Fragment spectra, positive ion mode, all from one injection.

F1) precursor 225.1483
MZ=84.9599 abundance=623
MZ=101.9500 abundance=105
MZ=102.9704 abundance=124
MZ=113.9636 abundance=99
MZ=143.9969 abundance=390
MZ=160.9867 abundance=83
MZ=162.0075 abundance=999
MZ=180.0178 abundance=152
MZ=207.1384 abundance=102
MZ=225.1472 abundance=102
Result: Tentative composition C13H21O3+. This scan alone may not settle the call. Some main peaks are unassigned, so the spectrum may be mixed. RT = 3.0 min

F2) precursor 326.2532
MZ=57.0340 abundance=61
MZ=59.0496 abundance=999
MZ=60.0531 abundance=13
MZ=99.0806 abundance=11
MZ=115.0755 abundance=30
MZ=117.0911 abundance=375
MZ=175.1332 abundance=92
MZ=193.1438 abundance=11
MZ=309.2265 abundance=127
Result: [M+NH4]+ of C15H32O6, probably PPG (5), CC(O)COC(C)COC(C)COC(C)COC(C)CO. Estimated probability 0.71. RT = 2.8 min.
Peak formulas, by exact mass: 57.0340: C3H5O+; 59.0496: C3H7O+; 117.0911: C6H13O2+; 175.1332: C9H19O3+ loss of C6H17NO3; 309.2265: C15H33O6+ loss of NH3
Possible structures for C15H32O6 [M+NH4]+ (probability): PPG (5), CC(O)COC(C)COC(C)COC(C)COC(C)CO, p=0.71; OCCCOCCCOCCCOCCCOCCCO, p=0.09; CC(O)COCC(C)OC(C)COCC(C)OC(C)CO, p=0.03; other, p=0.17

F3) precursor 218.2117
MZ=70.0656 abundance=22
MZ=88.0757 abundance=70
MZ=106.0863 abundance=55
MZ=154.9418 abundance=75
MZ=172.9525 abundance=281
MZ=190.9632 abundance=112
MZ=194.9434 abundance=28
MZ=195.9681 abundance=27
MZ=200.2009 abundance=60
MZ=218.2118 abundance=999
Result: Ion formula C12H28NO2+; adduct and structure open. RT = 2.9 min

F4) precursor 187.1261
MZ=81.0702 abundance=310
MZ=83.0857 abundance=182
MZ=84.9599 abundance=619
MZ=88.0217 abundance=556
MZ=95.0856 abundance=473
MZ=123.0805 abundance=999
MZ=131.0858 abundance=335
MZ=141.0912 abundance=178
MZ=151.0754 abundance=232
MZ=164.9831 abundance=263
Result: Tentative composition C9H19N2S+. The call may need more than this one scan. Some main peaks are unassigned, so the spectrum may be mixed. RT = 3.0 min

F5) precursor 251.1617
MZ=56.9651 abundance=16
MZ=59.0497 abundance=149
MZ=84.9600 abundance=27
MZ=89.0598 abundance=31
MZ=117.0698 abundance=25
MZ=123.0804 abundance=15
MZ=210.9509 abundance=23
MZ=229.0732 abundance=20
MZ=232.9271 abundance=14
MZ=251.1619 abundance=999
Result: Likely formula C13H24O3 ([M+Na]+, ion C13H24NaO3+). This ion alone may not settle the call. Estimated probability 0.83. RT = 2.9 min.
Peak formulas, by exact mass: 59.0497: C3H7O+ loss of C10H17NaO2; 117.0698: C9H9+ loss of C4H15NaO3; 123.0804: C8H11O+ loss of C5H13NaO2; 251.1619: precursor

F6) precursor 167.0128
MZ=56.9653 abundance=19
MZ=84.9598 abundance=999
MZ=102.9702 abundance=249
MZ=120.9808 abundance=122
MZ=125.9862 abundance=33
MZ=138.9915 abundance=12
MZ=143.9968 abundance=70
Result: Likely inorganic or metal-containing ion. Estimated probability 0.80. RT = 2.9 min

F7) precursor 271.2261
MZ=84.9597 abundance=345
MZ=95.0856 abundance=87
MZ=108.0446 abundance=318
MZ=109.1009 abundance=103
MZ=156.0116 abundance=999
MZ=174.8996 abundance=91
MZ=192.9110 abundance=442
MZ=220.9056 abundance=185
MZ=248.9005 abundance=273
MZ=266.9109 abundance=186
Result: Tentative composition C16H31O3+. The call may need more than this one scan. Some main peaks are unassigned, so the spectrum may be mixed. RT = 2.9 min

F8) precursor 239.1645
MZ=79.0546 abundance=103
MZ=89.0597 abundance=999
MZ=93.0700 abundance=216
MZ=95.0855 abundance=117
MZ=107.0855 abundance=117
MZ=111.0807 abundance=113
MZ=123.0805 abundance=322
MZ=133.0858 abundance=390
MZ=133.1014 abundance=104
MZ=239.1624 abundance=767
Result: Ranked ion formulas (unconfirmed): C14H23O3+, score 0.51. Under C14H23O3+: fragments: 133.1014 C10H13+, 123.0805 C8H11O+, 111.0807 C7H11O+, 107.0855 C8H11+, 95.0855 C7H11+, 93.0700 C7H9+, 79.0546 C6H7+. RT = 2.9 min

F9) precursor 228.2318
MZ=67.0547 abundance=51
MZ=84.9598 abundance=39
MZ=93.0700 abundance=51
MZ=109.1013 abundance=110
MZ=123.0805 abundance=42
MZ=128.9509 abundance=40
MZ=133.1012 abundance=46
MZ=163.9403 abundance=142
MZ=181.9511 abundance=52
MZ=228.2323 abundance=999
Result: Tentative composition C14H30NO+. The call may need more than this one scan. RT = 2.8 min

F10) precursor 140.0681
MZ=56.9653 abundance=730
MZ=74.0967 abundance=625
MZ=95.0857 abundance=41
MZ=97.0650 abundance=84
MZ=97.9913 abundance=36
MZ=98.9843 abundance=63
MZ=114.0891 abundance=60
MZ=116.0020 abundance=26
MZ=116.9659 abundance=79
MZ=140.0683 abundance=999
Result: Not annotated. RT = 3.0 min

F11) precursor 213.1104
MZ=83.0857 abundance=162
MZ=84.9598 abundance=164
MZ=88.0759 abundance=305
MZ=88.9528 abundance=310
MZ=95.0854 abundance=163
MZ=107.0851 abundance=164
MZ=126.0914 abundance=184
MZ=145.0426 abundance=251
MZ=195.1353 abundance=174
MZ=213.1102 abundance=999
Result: Tentative composition C9H18NaO4+. The call may need more than this one scan. RT = 2.8 min

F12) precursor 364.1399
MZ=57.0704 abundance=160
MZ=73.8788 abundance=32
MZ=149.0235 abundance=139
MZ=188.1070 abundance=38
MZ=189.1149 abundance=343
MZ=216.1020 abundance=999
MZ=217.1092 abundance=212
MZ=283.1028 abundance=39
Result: Ranked ion formulas (unconfirmed): C18H22NO7+, score 0.48. By mass alone: 57.0704 C4H9+. RT = 2.7 min

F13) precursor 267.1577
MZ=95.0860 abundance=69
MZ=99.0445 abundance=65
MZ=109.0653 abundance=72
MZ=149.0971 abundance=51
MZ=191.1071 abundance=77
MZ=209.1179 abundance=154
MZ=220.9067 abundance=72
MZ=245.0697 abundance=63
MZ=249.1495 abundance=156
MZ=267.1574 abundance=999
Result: Ranked ion formulas (unconfirmed): C15H23O4+, score 0.88. Under C15H23O4+: assigned ions: 249.1495 C15H21O3+, 209.1179 C12H17O3+, 191.1071 C12H15O2+, 149.0971 C10H13O+, 109.0653 C7H9O+, 99.0445 C5H7O2+, 95.0860 C7H11+. RT = 2.9 min

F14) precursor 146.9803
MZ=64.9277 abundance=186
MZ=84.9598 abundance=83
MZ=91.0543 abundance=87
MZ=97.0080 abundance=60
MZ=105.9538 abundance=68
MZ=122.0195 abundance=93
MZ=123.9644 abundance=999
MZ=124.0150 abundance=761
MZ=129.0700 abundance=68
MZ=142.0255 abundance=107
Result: Unknown. RT = 2.9 min

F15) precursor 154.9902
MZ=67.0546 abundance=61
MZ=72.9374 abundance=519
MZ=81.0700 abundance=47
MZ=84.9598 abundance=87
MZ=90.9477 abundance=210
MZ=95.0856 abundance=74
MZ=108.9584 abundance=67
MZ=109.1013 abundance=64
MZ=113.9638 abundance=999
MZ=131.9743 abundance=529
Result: Likely inorganic or metal-containing ion. Estimated probability 0.80. RT = 2.9 min

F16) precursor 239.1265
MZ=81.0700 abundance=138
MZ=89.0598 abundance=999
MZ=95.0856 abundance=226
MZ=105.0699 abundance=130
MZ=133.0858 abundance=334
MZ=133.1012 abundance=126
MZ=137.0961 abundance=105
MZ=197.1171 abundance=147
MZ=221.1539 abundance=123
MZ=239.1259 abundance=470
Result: Likely formula C13H18O4 ([M+H]+, ion C13H19O4+). This scan alone may not settle the call. Estimated probability 0.75. RT = 2.8 min.
Peak formulas, by exact mass: 81.0700: C6H9+ loss of C7H10O4; 89.0598: C4H9O2+ loss of C9H10O2; 95.0856: C7H11+ loss of C6H8O4; 105.0699: C8H9+ loss of C5H10O4; 133.0858: C6H13O3+ loss of C7H6O; 133.1012: C10H13+ loss of C3H6O4; 137.0961: C9H13O+ loss of C4H6O3; 197.1171: C11H17O3+ loss of C2H2O; 239.1259: precursor

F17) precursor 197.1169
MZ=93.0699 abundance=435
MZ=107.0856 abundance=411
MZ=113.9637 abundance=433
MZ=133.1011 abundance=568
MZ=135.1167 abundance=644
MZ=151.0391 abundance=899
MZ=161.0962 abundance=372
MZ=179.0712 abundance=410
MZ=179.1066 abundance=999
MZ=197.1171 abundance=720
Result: Tentative composition C11H17O3+. Estimated probability 0.83. RT = 3.0 min.
Peak formulas, by exact mass: 93.0699: C7H9+ loss of C4H8O3; 107.0856: C8H11+ loss of C3H6O3; 133.1011: C10H13+ loss of CH2O2 + H2O; 135.1167: C10H15+ loss of CH2O3; 161.0962: C11H13O+ loss of 2 H2O; 179.1066: C11H15O2+ loss of H2O; 197.1171: precursor
Possible structures for C11H16O3 [M+H]+ (probability): Loliolide, CC1(C)CC(O)CC2(C)OC(=O)C=C12, p=0.11; other, p=0.89

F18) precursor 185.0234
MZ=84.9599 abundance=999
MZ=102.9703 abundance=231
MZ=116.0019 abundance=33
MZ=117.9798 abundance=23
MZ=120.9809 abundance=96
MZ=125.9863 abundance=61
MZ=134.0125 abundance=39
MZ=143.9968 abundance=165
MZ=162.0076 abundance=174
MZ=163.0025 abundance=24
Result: Reads as calcium adduct ion (CaC5H9N2O3+). Estimated probability 0.93. RT = 2.8 min

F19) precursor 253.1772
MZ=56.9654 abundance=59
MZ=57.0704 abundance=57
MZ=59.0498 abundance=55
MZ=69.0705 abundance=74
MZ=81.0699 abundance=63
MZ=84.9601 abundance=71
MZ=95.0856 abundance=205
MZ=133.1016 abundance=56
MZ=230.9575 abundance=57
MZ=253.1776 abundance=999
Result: By mass alone: 69.0705 C5H9+, 59.0498 C3H7O+, 57.0704 C4H9+. RT = 2.7 min

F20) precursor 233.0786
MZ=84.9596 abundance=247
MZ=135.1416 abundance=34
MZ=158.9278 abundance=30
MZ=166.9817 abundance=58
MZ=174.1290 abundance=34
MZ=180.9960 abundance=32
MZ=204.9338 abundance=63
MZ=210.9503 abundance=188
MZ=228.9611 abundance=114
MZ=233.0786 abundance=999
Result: Tentative composition C11H14NaO4+. RT = 2.9 min

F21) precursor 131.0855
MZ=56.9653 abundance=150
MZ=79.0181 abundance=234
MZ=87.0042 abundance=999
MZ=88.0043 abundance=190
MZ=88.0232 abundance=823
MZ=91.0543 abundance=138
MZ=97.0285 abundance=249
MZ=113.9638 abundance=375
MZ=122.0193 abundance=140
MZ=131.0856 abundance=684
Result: Tentative composition C10H11+. This scan alone may not settle the call. Some main peaks are unassigned, so the spectrum may be mixed. RT = 2.8 min

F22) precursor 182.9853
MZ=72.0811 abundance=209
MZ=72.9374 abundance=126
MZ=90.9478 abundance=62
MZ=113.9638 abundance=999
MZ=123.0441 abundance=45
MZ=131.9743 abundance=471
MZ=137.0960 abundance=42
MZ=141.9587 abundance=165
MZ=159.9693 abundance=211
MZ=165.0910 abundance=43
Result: Reads as iron adduct ion (FeC5H7N2O2+). Estimated probability 0.82. RT = 3.0 min

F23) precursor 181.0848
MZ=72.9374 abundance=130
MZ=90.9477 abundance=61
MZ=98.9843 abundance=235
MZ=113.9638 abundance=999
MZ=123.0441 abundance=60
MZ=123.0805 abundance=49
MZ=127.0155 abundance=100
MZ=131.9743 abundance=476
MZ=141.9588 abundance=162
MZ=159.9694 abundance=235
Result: Tentative composition C10H13O3+. This scan alone may not settle the call. Some main peaks are unassigned, so the spectrum may be mixed. RT = 2.7 min

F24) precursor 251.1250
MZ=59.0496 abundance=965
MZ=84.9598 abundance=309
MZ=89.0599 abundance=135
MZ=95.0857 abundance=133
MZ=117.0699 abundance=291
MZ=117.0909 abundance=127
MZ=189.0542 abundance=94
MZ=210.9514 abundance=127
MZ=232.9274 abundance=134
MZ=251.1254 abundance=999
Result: Tentative composition C12H20NaO4+. This ion alone may not settle the call. Estimated probability 0.72. RT = 2.8 min.
Peak formulas, by exact mass: 59.0496: C3H7O+ loss of C9H13NaO3; 89.0599: C4H9O2+ loss of C8H11NaO2; 95.0857: C7H11+ loss of C5H9NaO4; 117.0699: C9H9+ loss of C3H11NaO4; 117.0909: C6H13O2+ loss of C6H7NaO2; 251.1254: precursor

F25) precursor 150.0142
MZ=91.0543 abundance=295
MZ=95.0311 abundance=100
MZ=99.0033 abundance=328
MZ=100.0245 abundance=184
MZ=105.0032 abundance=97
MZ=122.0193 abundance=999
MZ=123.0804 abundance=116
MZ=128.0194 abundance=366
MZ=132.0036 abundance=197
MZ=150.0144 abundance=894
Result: Mass differences fit H2O to 132.0036, CO to 122.0193. RT = 3.0 min

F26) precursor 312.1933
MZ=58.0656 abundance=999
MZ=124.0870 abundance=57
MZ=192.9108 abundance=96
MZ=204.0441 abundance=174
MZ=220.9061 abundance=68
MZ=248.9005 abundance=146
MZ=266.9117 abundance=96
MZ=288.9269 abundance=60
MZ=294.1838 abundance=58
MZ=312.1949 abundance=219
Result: Likely formula C20H25NO2 ([M+H]+, ion C20H26NO2+). Estimated probability 0.84. RT = 3.0 min.
Peak formulas, by exact mass: 58.0656: C3H8N+; 294.1838: C20H24NO+ loss of H2O; 312.1949: precursor

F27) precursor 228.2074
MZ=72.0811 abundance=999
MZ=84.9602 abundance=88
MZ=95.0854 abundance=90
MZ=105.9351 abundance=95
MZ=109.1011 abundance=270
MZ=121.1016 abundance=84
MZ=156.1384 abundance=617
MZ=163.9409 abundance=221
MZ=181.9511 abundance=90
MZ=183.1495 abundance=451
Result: Tentative composition C12H26N3O+. Estimated probability 0.58. RT = 2.9 min.
Peak formulas, by exact mass: 72.0811: C4H10N+ loss of C8H16N2O; 95.0854: C7H11+ loss of C5H15N3O; 109.1011: C8H13+ loss of C4H13N3O; 121.1016: C9H13+ loss of C3H13N3O; 156.1384: C9H18NO+ loss of C3H8N2; 183.1495: C10H19N2O+ loss of C2H7N

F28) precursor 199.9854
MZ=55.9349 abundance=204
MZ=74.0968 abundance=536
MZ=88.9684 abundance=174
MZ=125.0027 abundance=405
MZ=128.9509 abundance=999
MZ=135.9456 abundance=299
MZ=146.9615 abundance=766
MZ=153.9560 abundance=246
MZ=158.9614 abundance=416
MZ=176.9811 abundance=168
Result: Likely inorganic or metal-containing ion. Estimated probability 0.80. RT = 2.7 min

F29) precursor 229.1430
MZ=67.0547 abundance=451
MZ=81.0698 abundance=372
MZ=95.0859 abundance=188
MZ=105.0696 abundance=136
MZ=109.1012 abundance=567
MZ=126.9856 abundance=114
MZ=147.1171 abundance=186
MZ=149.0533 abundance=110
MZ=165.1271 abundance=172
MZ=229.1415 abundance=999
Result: Likely formula C12H20O4 ([M+H]+, ion C12H21O4+). Estimated probability 0.90. RT = 2.8 min.
Peak formulas, by exact mass: 67.0547: C5H7+ loss of C7H14O4; 81.0698: C6H9+ loss of C6H12O4; 95.0859: C7H11+ loss of C5H10O4; 105.0696: C8H9+ loss of C4H12O4; 109.1012: C8H13+ loss of C4H8O4; 147.1171: C11H15+ loss of CH6O4; 165.1271: C11H17O+ loss of CH2O2 + H2O; 229.1415: precursor

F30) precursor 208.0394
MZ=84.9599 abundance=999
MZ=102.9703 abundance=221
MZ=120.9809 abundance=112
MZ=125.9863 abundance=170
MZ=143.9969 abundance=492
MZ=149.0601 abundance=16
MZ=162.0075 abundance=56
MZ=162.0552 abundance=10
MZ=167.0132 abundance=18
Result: Reads as calcium adduct ion (CaC7H10N3O2+). Estimated probability 0.80. RT = 3.0 min

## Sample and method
Organism: Homo sapiens
Mass spectrometer: Q Exactive
Method: C18 positive ESI, Q Exactive
Dataset: Amerindians UrbanizationGradient
Tags: feces, urine, skin, urban
MassIVE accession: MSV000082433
